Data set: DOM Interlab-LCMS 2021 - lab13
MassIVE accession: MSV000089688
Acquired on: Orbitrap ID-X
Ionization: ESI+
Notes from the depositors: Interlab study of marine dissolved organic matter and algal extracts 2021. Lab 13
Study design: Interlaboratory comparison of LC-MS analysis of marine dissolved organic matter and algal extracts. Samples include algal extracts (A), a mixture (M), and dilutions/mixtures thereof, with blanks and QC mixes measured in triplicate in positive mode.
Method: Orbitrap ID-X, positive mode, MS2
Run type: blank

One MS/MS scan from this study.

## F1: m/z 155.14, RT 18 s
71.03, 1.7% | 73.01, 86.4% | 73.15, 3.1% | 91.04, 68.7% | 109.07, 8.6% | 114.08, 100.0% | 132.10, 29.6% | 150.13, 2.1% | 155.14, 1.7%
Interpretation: Tentative composition C10H19O+. This spectrum alone may not be enough to confirm it.
